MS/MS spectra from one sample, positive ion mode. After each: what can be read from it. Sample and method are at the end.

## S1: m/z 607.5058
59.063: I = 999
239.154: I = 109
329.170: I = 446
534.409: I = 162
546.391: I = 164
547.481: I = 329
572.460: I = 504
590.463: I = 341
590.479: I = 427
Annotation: Neutral losses: NH3 to 590.479, C2H4O2 to 547.481. RT 7.4 min.

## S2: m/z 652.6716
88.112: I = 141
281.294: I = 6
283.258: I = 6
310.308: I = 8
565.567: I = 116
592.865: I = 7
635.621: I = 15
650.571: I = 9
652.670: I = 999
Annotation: Small ions: 88.112 C5H14N+. Tentative formulas, best first: C46H86N+, score 0.21. RT 7.7 min.

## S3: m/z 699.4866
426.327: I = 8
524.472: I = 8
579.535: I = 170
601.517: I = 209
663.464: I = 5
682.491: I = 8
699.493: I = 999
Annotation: Likely the lipid PA 34:0 (C37H73O8P, [M+Na]+). Estimated probability 0.87. RT 7.7 min.
Annotated peaks: 579.535 C35H72NaO4+; 601.517 C37H70NaO4+ (loss of H3PO4); 699.493 C37H73NaO8P+ precursor

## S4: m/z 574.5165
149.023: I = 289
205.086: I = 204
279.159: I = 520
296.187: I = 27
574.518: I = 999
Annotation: Composition C35H69NNaO3+; not identified further. Another ion of the same compound would help confirm this. RT 7.8 min.

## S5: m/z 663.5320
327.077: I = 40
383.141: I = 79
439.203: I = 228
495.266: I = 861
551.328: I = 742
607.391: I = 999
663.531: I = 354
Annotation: Composition C39H76KO5+; not identified further. Another ion of the same compound would help confirm this. RT 8.9 min.

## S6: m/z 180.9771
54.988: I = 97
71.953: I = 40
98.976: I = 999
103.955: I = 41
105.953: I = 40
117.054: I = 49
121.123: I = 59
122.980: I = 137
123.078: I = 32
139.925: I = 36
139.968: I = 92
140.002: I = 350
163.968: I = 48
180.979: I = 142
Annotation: Reads as inorganic or metal-containing ion. Estimated probability 0.80. RT 9.5 min.

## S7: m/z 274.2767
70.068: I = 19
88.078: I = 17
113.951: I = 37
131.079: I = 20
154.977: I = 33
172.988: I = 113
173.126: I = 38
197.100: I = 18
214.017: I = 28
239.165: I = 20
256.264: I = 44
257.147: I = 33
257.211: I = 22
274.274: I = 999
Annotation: Neutral losses: H2O to 256.264. RT 10.0 min.

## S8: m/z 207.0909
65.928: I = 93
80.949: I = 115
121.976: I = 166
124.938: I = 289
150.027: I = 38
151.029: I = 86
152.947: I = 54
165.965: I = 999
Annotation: Likely calcium adduct ion: CaC8H18NONa+. Estimated probability 0.67. RT 10.2 min.

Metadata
This injection: method: reversed-phase LC-MS QTOF positive mode; material: lipid standards; run type: standard
Dataset: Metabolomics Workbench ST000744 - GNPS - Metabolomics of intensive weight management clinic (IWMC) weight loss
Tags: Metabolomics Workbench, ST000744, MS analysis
